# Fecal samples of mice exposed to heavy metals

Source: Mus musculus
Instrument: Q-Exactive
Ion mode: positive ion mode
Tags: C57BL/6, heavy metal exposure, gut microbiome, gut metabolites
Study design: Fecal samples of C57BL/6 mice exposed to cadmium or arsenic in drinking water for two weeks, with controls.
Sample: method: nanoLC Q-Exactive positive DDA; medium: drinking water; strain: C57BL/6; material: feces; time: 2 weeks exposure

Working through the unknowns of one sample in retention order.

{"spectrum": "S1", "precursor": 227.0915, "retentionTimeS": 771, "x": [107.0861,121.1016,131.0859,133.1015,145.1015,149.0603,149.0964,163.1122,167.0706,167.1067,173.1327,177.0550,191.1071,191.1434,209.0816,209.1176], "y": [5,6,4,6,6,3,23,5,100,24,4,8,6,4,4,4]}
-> Tentative composition C11H15O5+. A better scan would help confirm this.
Annotated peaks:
  177.0550: C10H9O3+ (loss of CH6O2)
  167.0706: C9H11O3+ (loss of C2H4O2)
  149.0964: C10H13O+ (loss of CH2O4)
  131.0859: C10H11+ (loss of CH4O5)
  121.1016: C9H13+
  107.0861: C8H11+

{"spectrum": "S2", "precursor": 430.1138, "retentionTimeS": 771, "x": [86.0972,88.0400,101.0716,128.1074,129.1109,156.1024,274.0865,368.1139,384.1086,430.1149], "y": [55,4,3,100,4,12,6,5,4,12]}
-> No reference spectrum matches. Formula candidates: C13H24N3O11S+ 0.26. By mass alone: 128.1074 C7H14NO+, 86.0972 C5H12N+. Possible markers: 86.0972 (leucine or isoleucine immonium).

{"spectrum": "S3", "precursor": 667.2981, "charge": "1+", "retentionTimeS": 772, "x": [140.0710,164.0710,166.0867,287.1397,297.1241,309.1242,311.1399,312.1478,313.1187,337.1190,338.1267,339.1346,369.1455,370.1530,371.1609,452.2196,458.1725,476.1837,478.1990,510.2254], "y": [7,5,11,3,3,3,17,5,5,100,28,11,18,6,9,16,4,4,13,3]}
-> Ion C34H43N4O10+, likely [M+H]+ of C34H42N4O10; structure open.
Annotated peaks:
  478.1990: C26H28N3O6+
  458.1725: C26H24N3O5+
  452.2196: C25H30N3O5+
  371.1609: C20H23N2O5+
  370.1530: C17H24NO8+
  369.1455: C20H21N2O5+
  339.1346: C19H19N2O4+
  338.1267: C16H20NO7+
  337.1190: C19H17N2O4+
  313.1187: C17H17N2O4+
  311.1399: C18H19N2O3+
  166.0867: C9H12NO2+
  164.0710: C9H10NO2+
  140.0710: C7H10NO2+

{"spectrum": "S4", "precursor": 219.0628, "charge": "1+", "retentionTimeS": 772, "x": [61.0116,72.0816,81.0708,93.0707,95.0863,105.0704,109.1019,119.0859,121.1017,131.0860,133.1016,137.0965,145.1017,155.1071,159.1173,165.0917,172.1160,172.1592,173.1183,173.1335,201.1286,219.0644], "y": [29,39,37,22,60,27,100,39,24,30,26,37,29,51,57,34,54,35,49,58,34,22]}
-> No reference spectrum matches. No confident formula. By mass alone: 119.0859 C9H11+, 105.0704 C8H9+, 95.0863 C7H11+, 93.0707 C7H9+, 81.0708 C6H9+.

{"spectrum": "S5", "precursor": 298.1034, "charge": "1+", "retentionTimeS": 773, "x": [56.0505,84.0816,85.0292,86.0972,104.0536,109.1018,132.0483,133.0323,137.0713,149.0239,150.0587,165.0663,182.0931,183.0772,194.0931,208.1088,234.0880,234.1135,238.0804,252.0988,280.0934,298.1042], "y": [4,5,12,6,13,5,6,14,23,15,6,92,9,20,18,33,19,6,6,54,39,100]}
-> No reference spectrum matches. Formula candidates: C12H16N3O6+ 0.71. Top candidate: [M+H]+ of C12H15N3O6. If C12H16N3O6+: assigned ions: 280.0934 C12H14N3O5+, 252.0988 C11H14N3O4+, 234.0880 C11H12N3O3+, 208.1088 C10H14N3O2+, 194.0931 C9H12N3O2+, 183.0772 C8H11N2O3+, 182.0931 C8H12N3O2+, 165.0663 C8H9N2O2+, 149.0239 C8H5O3+, 137.0713 C7H9N2O+, 109.1018 C8H13+, 86.0972 C5H12N+, 85.0292 C4H5O2+, 84.0816 C5H10N+, 56.0505 C3H6N+. Neutral losses: H2O to 280.0934, CH2O2 to 252.0988, CH2O2 + H2O to 234.0880.

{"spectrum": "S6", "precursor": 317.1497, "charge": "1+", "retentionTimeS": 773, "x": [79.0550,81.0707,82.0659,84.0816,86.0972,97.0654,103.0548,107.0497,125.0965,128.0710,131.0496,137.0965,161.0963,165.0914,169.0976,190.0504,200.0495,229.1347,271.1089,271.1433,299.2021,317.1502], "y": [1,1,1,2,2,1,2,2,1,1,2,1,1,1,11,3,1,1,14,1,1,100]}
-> Ion C17H21N2O4+, likely [M+H]+ of C17H20N2O4; structure open. A better scan would help confirm this.
Annotated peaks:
  317.1502: precursor
  271.1089: C15H15N2O3+ (loss of C2H6O)
  229.1347: C14H17N2O+ (loss of C3H4O3)
  190.0504: C10H8NO3+
  169.0976: C8H13N2O2+
  165.0914: C10H13O2+
  161.0963: C11H13O+
  137.0965: C9H13O+
  131.0496: C9H7O+
  128.0710: C6H10NO2+
  125.0965: C8H13O+
  107.0497: C7H7O+
  103.0548: C8H7+
  97.0654: C6H9O+
  86.0972: C5H12N+
  84.0816: C5H10N+
  82.0659: C5H8N+
  81.0707: C6H9+
  79.0550: C6H7+

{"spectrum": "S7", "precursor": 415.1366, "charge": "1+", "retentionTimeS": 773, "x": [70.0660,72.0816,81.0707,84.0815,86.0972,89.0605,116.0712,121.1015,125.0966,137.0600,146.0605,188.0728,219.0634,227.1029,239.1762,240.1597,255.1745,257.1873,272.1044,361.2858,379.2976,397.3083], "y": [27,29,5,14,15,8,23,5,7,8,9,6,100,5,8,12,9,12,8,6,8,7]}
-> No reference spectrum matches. No confident formula. By mass alone: 125.0966 C8H13O+, 121.1015 C9H13+, 116.0712 C5H10NO2+, 89.0605 C4H9O2+, 86.0972 C5H12N+, 84.0815 C5H10N+, 81.0707 C6H9+, 72.0816 C4H10N+, 70.0660 C4H8N+. Possible markers: 86.0972 (leucine or isoleucine immonium), 70.0660 (proline immonium).

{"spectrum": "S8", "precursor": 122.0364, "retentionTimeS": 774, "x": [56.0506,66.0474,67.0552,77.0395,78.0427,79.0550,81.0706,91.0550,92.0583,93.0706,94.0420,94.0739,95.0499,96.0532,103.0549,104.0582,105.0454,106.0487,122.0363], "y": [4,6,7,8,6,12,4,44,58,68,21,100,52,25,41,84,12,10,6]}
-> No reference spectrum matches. No confident formula. Neutral losses: CO to 94.0420. By mass alone: 77.0395 C6H5+, 67.0552 C5H7+.

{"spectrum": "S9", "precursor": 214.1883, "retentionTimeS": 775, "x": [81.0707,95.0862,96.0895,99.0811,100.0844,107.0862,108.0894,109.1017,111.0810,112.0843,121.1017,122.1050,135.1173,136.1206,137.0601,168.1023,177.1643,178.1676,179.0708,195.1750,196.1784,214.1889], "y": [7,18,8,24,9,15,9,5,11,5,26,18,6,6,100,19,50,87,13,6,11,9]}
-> Tentative composition C13H25O2+. The selected precursor is its M+1 isotope peak.

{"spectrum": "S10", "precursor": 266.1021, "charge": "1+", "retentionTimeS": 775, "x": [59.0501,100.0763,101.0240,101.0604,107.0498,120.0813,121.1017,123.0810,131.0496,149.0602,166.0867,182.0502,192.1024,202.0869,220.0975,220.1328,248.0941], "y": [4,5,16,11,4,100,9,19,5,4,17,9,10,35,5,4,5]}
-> Tentatively N-succinyl-phenylalanine, O=C(O)CCC(=O)NC(Cc1ccccc1)C(=O)O (C13H15NO5, [M+H]+). Class: Carboxylic acids and derivatives.
Candidates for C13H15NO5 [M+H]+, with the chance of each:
  0.61 N-succinyl-phenylalanine, O=C(O)CCC(=O)NC(Cc1ccccc1)C(=O)O
  0.39 not listed
Annotated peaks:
  248.0941: C13H14NO4+ (loss of H2O)
  220.0975: C12H14NO3+ (loss of CH2O2)
  202.0869: C12H12NO2+ (loss of CH2O2 + H2O)
  192.1024: C11H14NO2+ (loss of C2H2O3)
  166.0867: C9H12NO2+
  131.0496: C9H7O+
  123.0810: C8H11O+
  121.1017: C9H13+
  120.0813: C8H10N+
  101.0604: C5H9O2+
  101.0240: C4H5O3+
  100.0763: C5H10NO+

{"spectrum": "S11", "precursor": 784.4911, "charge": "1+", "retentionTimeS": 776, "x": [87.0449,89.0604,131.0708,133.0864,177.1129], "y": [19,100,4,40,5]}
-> [M+NH4]+ of C34H70O18, probably HO-PEG17-OH, OCCOCCOCCOCCOCCOCCOCCOCCOCCOCCOCCOCCOCCOCCOCCOCCOCCO. Class: Organooxygen compounds.
Candidates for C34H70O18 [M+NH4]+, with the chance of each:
  0.87 HO-PEG17-OH, OCCOCCOCCOCCOCCOCCOCCOCCOCCOCCOCCOCCOCCOCCOCCOCCOCCO
  0.13 not listed
Annotated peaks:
  177.1129: C8H17O4+ from *CCOCCOCCOCCO
  133.0864: C6H13O3+ from *CCOCCOCCO
  89.0604: C4H9O2+ from *CCOCCO
  87.0449: C4H7O2+

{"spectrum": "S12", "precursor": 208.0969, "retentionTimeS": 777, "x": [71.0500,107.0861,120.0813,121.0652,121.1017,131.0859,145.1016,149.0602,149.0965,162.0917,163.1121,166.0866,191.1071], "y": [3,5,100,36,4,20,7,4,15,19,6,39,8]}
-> [M+H]+ of C11H13NO3; a weak lead is N-acetylphenylalanine, CC(=O)NC(Cc1ccccc1)C(=O)O or something close to it. Class: Carboxylic acids and derivatives.
Candidates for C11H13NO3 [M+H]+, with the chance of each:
  0.31 N-acetylphenylalanine, CC(=O)NC(Cc1ccccc1)C(=O)O
  0.69 not listed
Annotated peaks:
  166.0866: C9H12NO2+ (loss of C2H2O)
  162.0917: C10H12NO+ (loss of CH2O2)
  149.0965: C10H13O+ (loss of CHNO2)
  149.0602: C9H9O2+ (loss of C2H5NO)
  131.0859: C10H11+ (loss of CH3NO3)
  121.0652: C8H9O+ (loss of C3H5NO2)
  120.0813: C8H10N+ (loss of C3H4O3)
  107.0861: C8H11+

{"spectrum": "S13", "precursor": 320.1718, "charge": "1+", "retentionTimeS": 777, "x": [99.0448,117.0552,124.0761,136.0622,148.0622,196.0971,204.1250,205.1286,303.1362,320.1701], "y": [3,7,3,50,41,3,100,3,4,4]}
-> Ion C15H22N5O3+, likely [M+H]+ of C15H21N5O3; structure open.
Candidates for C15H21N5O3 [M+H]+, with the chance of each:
  0.30 CC(C)=CCNc1ncnc2c1ncn2C1CC(O)C(CO)O1
  0.04 5  -Deoxy-deoxyzeatin riboside, CC(C)=CCNc1ncnc2c1ncn2C1OC(C)C(O)C1O
  0.66 not listed
Annotated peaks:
  320.1701: precursor
  204.1250: C10H14N5+
  148.0622: C6H6N5+
  136.0622: C5H6N5+
  117.0552: C5H9O3+

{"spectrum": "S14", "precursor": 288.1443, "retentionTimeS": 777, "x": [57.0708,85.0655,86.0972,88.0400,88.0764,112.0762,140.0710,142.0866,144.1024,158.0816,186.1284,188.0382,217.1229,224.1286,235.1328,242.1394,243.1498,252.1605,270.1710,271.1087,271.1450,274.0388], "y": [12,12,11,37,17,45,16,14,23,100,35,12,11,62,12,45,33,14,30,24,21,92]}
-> Ion C13H22NO6+, likely [M+H]+ of C13H21NO6; structure open. Class: Carboxylic acids and derivatives.
Candidates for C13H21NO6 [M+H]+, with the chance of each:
  0.43 3-morpholin-4-yl-4-oxo-4-(oxolan-2-ylmethoxy)butanoic acid, O=C(O)CC(C(=O)OCC1CCCO1)N1CCOCC1
  0.57 not listed
Annotated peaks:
  242.1394: C12H20NO4+ (loss of CH2O2)
  224.1286: C12H18NO3+ (loss of CH2O2 + H2O)
  158.0816: C7H12NO3+
  144.1024: C7H14NO2+
  142.0866: C7H12NO2+
  140.0710: C7H10NO2+
  112.0762: C6H10NO+
  88.0764: C4H10NO+
  88.0400: C3H6NO2+
  86.0972: C5H12N+
  85.0655: C5H9O+
  57.0708: C4H9+

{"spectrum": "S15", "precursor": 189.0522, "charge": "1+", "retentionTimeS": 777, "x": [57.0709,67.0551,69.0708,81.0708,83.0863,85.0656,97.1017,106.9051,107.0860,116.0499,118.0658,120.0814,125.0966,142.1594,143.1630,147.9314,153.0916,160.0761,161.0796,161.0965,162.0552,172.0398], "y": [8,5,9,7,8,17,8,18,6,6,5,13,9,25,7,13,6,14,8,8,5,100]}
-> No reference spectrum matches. No confident formula. By mass alone: 116.0499 C8H6N+, 85.0656 C5H9O+, 81.0708 C6H9+, 69.0708 C5H9+.

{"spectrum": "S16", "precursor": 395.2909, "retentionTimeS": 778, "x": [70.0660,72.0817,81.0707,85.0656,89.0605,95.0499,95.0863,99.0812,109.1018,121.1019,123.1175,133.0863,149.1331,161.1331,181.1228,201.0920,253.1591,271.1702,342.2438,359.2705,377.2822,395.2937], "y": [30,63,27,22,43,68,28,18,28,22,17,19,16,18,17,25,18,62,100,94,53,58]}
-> Ion C22H39N2O4+, likely [M+H]+ of C22H38N2O4; structure open. A better scan would help confirm this.
Annotated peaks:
  395.2937: precursor
  377.2822: C22H37N2O3+ (loss of H2O)
  359.2705: C22H35N2O2+ (loss of 2 H2O)
  342.2438: C22H32NO2+ (loss of 2 H2O + NH3)
  201.0920: C13H13O2+
  181.1228: C11H17O2+
  161.1331: C12H17+
  149.1331: C11H17+
  123.1175: C9H15+
  121.1019: C9H13+
  109.1018: C8H13+
  99.0812: C6H11O+
  95.0863: C7H11+
  95.0499: C6H7O+
  85.0656: C5H9O+
  81.0707: C6H9+
  72.0817: C4H10N+
  70.0660: C4H8N+

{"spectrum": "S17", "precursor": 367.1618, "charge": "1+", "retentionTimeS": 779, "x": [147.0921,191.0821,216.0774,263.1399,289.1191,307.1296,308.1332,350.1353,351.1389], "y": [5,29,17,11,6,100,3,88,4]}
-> Ion C16H23N4O6+, likely [M+NH4]+ of C16H19N3O6; structure open.
Annotated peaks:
  350.1353: C16H20N3O6+ (loss of NH3)
  307.1296: C15H19N2O5+ (loss of CH4N2O)
  289.1191: C15H17N2O4+ (loss of CH6N2O2)
  263.1399: C14H19N2O3+
  216.0774: C11H10N3O2+
  191.0821: C10H11N2O2+
  147.0921: C9H11N2+

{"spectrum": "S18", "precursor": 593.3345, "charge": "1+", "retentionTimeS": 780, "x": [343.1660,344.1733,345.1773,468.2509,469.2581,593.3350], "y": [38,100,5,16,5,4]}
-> Ion C33H45N4O6+, likely [M+H]+ of C33H44N4O6; structure open.

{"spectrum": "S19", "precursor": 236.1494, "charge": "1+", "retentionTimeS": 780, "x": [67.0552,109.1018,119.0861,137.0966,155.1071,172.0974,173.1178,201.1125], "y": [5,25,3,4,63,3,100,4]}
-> Tentatively 2-Hydroxydecanedioic acid, O=C(O)CCCCCCCC(O)C(=O)O (C10H18O5, [M+NH4]+).
Candidates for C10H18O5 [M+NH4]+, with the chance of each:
  0.53 2-Hydroxydecanedioic acid, O=C(O)CCCCCCCC(O)C(=O)O
  0.47 not listed
Annotated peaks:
  201.1125: C10H17O4+ (loss of H2O + NH3)
  173.1178: C9H17O3+ (loss of CH5NO2)
  155.1071: C9H15O2+ (loss of CH7NO3)
  137.0966: C9H13O+ (loss of CH9NO4)
  109.1018: C8H13+
  67.0552: C5H7+

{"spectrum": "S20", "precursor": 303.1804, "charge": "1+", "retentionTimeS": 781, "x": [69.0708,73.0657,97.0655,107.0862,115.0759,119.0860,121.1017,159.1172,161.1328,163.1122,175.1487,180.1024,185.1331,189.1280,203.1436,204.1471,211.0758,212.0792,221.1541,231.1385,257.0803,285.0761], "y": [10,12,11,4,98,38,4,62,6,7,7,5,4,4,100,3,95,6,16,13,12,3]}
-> Ion C15H27O6+, likely [M+H]+ of C15H26O6; structure open.
Annotated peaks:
  231.1385: C15H19O2+ (loss of H8O4)
  221.1541: C14H21O2+ (loss of CH6O4)
  203.1436: C14H19O+
  189.1280: C13H17O+
  185.1331: C14H17+
  175.1487: C13H19+
  163.1122: C11H15O+
  161.1328: C12H17+
  159.1172: C12H15+
  121.1017: C9H13+
  119.0860: C9H11+
  115.0759: C6H11O2+
  107.0862: C8H11+
  97.0655: C6H9O+
  73.0657: C4H9O+
  69.0708: C5H9+

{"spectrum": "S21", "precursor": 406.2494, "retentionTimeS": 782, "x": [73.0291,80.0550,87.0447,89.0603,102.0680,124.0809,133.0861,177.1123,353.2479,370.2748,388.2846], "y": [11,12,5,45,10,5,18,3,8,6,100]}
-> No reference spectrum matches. No confident formula. By mass alone: 89.0603 C4H9O2+, 73.0291 C3H5O2+. Possible markers: 89.0603 (polyethylene glycol unit).

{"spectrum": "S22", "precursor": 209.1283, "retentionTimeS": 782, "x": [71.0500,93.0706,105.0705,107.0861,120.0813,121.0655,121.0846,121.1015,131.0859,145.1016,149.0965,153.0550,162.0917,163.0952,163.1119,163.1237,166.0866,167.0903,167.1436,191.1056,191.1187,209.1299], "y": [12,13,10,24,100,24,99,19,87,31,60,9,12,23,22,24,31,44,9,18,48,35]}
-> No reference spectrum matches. No confident formula. Neutral losses: H2O to 191.1187, CH2O2 to 163.1237. By mass alone: 163.1237 C10H15N2+, 131.0859 C10H11+, 121.1015 C9H13+, 121.0655 C8H9O+, 120.0813 C8H10N+, 107.0861 C8H11+, 105.0705 C8H9+, 93.0706 C7H9+, 71.0500 C4H7O+. Possible markers: 120.0813 (phenylalanine immonium).
